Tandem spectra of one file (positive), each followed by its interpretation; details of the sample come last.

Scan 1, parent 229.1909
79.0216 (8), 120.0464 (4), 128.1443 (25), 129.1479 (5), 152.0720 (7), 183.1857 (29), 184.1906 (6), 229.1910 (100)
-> Ion formula probably C12H25N2O2+. Class: Carboxylic acids and derivatives. (p = 0.86). Observed at 317 s.
Peak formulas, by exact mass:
128.1443 C8H18N+
183.1857 C11H23N2+ (loss of CH2O2)
229.1910 precursor

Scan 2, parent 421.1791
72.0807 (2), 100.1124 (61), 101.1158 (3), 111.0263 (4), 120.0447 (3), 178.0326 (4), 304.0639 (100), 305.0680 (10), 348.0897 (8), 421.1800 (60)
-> Ion C21H29N2O5S+, likely [M+H]+ of C21H28N2O5S; structure open. Class: Benzene and substituted derivatives. (p = 0.81). Observed at 349 s.
Peak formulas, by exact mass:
100.1124 C6H14N+
111.0263 C6H7S+
178.0326 C9H8NOS+
304.0639 C15H14NO4S+
348.0897 C17H18NO5S+ (loss of C4H11N)
421.1800 precursor

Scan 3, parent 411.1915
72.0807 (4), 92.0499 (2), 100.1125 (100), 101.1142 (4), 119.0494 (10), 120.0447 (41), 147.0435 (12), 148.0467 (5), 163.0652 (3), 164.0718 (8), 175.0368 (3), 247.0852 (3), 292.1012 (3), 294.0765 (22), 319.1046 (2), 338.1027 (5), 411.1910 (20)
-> [M+H]+ of C23H26N2O5; a weak lead is CCN(CC)CCOC(=O)c1ccc(NC(=O)C2Cc3ccccc3OC2=O)cc1 or something close to it. Class: Benzene and substituted derivatives. (p = 0.51). Observed at 313 s.
Candidates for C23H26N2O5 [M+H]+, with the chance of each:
CCN(CC)CCOC(=O)c1ccc(NC(=O)C2Cc3ccccc3OC2=O)cc1 (0.41)
CCN(CC)CCOC(=O)c1ccc(NC(=O)C=Cc2ccc3c(c2)OCO3)cc1 (0.06)
other (0.53)
Peak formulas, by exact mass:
100.1125 C6H14N+
119.0494 C8H7O+
120.0447 C7H6NO+
164.0718 C9H10NO2+
294.0765 C17H12NO4+
338.1027 C19H16NO5+ (loss of C4H11N)
411.1910 precursor

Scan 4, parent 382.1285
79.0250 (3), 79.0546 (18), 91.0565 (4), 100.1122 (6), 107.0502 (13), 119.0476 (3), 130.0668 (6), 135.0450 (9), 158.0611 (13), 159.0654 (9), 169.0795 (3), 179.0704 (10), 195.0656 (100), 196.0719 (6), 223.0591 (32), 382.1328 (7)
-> By mass alone: 107.0502 C7H7O+, 100.1122 C6H14N+, 79.0546 C6H7+. Observed at 316 s.

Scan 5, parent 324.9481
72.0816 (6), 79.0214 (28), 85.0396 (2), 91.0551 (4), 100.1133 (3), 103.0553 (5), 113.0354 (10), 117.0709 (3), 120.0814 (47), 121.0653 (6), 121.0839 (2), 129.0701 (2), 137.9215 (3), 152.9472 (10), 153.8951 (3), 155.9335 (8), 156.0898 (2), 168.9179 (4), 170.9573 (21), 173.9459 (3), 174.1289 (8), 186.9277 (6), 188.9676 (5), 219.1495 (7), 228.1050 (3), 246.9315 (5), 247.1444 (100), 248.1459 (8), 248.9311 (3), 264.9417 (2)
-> Likely inorganic or metal-containing ion. A better scan would help confirm this. (p = 0.74). Observed at 329 s.

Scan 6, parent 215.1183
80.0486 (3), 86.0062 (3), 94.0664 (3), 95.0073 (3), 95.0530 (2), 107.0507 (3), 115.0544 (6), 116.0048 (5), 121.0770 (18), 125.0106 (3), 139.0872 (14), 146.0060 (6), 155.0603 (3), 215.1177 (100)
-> Ion formula probably C13H15N2O+. (p = 0.87). Observed at 332 s.
Candidates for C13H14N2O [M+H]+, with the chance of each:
4-[(5,6-dimethylpyrazin-2-yl)methyl]phenol, Cc1ncc(Cc2ccc(O)cc2)nc1C (0.17)
other (0.83)
Peak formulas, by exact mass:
94.0664 C6H8N+
115.0544 C9H7+
121.0770 C7H9N2+ (loss of C6H6O)
139.0872 C7H11N2O+ (loss of C6H4)
155.0603 C10H7N2+ (loss of C3H8O)
215.1177 precursor

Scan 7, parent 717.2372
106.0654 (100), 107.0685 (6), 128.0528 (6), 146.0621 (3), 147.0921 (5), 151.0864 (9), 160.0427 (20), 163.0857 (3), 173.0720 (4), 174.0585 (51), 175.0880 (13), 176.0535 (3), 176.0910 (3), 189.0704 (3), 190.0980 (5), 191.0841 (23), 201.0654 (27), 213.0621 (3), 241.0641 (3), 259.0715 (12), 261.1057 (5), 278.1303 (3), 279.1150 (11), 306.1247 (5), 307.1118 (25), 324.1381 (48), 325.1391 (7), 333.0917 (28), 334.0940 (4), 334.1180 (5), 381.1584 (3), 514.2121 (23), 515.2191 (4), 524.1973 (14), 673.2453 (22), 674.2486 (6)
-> [M+H]+ of C32H40N6O9S2; a weak lead is CC1(C)SC(CN(C(=O)O)C(=O)C(NC(=O)C(NC(=O)C(N)c2ccccc2)C2NC(C(=O)O)C(C)(C)S2)c2ccccc2)NC1C(=O)O or something close to it. Class: Carboxylic acids and derivatives. (p = 0.51). Observed at 342 s.
Candidates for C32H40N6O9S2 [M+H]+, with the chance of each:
CC1(C)SC(CN(C(=O)O)C(=O)C(NC(=O)C(NC(=O)C(N)c2ccccc2)C2NC(C(=O)O)C(C)(C)S2)c2ccccc2)NC1C(=O)O (0.40)
CC1(C)SC(C(NC(=O)C(NC(=O)C(NC(=O)C(N)c2ccccc2)C2NC(C(=O)O)C(C)(C)S2)c2ccccc2)C(=O)O)NC1C(=O)O (0.16)
other (0.44)
Peak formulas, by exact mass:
106.0654 C7H8N+
128.0528 C6H10NS+
147.0921 C9H11N2+
151.0864 C8H11N2O+
160.0427 C6H10NO2S+
173.0720 C10H9N2O+
174.0585 C7H12NO2S+
175.0880 C10H11N2O+
190.0980 C10H12N3O+
279.1150 C17H15N2O2+

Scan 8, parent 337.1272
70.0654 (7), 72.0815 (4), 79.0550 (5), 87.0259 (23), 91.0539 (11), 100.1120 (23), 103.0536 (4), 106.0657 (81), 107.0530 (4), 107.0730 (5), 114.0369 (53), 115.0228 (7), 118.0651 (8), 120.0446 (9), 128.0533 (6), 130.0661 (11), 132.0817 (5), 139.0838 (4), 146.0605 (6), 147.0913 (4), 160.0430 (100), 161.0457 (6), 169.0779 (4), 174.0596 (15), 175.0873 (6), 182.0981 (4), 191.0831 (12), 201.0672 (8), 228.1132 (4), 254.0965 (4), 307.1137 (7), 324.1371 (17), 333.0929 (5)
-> By mass alone: 130.0661 C9H8N+, 118.0651 C8H8N+, 106.0657 C7H8N+, 100.1120 C6H14N+, 91.0539 C7H7+, 79.0550 C6H7+, 70.0654 C4H8N+. Observed at 343 s.

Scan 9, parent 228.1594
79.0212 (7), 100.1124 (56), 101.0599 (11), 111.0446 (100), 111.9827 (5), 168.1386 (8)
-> Ion C12H22NO3+, likely [M+H]+ of C12H21NO3; structure open. (p = 0.71). Observed at 331 s.
Candidates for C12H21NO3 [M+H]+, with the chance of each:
C=CCCCCNC(=O)CCCCC(=O)O (in silico) (0.09)
6-(cyclohexylamino)-6-oxohexanoic acid, O=C(O)CCCCC(=O)NC1CCCCC1 (0.06)
other (0.85)
Peak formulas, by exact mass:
100.1124 C6H14N+
101.0599 C5H9O2+
111.0446 C6H7O2+
168.1386 C10H18NO+ (loss of C2H4O2)

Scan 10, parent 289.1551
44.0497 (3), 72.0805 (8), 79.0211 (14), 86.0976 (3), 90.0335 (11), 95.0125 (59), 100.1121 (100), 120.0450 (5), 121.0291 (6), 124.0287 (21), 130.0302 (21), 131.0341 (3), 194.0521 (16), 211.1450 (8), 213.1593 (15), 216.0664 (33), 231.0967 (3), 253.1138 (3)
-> Candidate ion formulas, none certain: C16H21N2O3+, score 0.77. Top candidate: [M+H]+ of C16H20N2O3. Under C16H21N2O3+: fragment formulas: 216.0664 C12H10NO3+, 121.0291 C7H5O2+, 120.0450 C7H6NO+, 100.1121 C6H14N+, 95.0125 C5H3O2+, 90.0335 C6H4N+, 72.0805 C4H10N+. Observed at 308 s.

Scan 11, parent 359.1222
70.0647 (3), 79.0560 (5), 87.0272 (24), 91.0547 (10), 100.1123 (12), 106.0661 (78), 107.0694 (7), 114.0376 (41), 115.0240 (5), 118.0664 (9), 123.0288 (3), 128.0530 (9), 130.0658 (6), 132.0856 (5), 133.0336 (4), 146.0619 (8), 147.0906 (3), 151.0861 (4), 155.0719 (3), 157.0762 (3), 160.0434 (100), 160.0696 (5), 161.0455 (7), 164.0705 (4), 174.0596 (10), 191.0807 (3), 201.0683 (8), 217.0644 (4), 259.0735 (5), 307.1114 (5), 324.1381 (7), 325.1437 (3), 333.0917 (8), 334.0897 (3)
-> By mass alone: 130.0658 C9H8N+, 118.0664 C8H8N+, 106.0661 C7H8N+, 100.1123 C6H14N+, 91.0547 C7H7+. Observed at 341 s.

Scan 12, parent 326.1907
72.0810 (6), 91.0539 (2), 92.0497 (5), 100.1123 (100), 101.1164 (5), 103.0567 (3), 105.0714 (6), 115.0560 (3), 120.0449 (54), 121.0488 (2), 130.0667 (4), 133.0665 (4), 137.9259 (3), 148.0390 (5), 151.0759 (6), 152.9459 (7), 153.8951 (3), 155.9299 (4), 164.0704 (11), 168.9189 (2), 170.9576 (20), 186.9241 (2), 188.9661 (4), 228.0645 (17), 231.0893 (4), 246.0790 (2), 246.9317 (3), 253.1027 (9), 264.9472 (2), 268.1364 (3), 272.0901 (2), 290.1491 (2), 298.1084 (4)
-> By mass alone: 100.1123 C6H14N+, 92.0497 C6H6N+, 72.0810 C4H10N+. Observed at 303 s.

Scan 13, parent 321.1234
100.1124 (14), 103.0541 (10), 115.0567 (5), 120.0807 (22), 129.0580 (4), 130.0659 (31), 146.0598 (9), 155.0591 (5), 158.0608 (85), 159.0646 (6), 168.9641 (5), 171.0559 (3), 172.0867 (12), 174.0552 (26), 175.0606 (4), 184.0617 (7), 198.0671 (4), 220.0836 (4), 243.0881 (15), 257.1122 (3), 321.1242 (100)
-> Tentatively 3-phenyl-2-(quinoline-3-carbonylamino)propanoic acid, O=C(NC(Cc1ccccc1)C(=O)O)c1cnc2ccccc2c1 (C19H16N2O3, [M+H]+). Class: Carboxylic acids and derivatives. (p = 0.54). Observed at 323 s.
Candidates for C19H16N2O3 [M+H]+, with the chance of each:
3-phenyl-2-(quinoline-3-carbonylamino)propanoic acid, O=C(NC(Cc1ccccc1)C(=O)O)c1cnc2ccccc2c1 (0.54)
2-[benzyl(quinoline-6-carbonyl)amino]acetic acid, O=C(O)CN(Cc1ccccc1)C(=O)c1ccc2ncccc2c1 (0.04)
other (0.42)
Peak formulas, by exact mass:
103.0541 C8H7+
120.0807 C8H10N+
130.0659 C9H8N+
146.0598 C9H8NO+
158.0608 C10H8NO+
174.0552 C10H8NO2+
321.1242 precursor

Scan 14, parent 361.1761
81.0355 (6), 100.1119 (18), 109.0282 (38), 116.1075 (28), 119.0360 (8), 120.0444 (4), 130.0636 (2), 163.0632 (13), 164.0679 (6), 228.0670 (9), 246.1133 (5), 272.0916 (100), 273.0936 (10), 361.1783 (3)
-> Candidate ion formulas, none certain: C19H25N2O5+, score 0.86. Top candidate: [M+H]+ of C19H24N2O5. Under C19H25N2O5+: main product ions: 272.0916 C15H14NO4+, 246.1133 C14H16NO3+, 228.0670 C13H10NO3+, 120.0444 C7H6NO+, 116.1075 C6H14NO+, 109.0282 C6H5O2+, 100.1119 C6H14N+. Observed at 312 s.

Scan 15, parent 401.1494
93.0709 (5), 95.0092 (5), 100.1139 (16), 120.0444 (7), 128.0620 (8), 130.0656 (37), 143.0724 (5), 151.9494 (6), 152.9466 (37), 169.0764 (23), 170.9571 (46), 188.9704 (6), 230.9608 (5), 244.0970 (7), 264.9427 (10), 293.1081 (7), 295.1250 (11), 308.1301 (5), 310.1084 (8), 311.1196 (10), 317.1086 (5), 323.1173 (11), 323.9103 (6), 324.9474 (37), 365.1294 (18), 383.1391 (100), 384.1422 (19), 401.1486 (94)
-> Losses from the precursor: H2O to 383.1391, 2 H2O to 365.1294. By mass alone: 130.0656 C9H8N+, 93.0709 C7H9+. Observed at 298 s.

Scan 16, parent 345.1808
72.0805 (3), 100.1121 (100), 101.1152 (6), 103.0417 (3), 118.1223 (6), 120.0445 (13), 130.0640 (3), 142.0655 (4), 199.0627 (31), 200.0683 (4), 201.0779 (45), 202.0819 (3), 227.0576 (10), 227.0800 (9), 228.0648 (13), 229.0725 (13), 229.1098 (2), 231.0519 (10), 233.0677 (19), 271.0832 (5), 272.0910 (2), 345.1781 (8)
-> Ion C19H25N2O4+, likely [M+H]+ of C19H24N2O4; structure open. Class: Benzene and substituted derivatives. A better scan would help confirm this. (p = 0.93). Observed at 304 s.
Candidates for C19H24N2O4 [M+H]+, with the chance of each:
CCN(CC)CCOC(=O)c1ccc(NCc2ccc(C=O)o2)cc1 (in silico) (0.12)
CCN(CC)CCOC(=O)c1ccc(NC(=O)c2ccc(C)o2)cc1 (0.10)
other (0.78)
Peak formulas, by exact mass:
100.1121 C6H14N+
118.1223 C6H16NO+
120.0445 C7H6NO+
199.0627 C12H9NO2+•
345.1781 precursor

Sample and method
Mass spectrometer: ESI-qQTOF Impact II
Method: positive mode UPLC-MS/MS
Extract: ethyl acetate crude extract
Medium: A1
Run type: medium control
Study: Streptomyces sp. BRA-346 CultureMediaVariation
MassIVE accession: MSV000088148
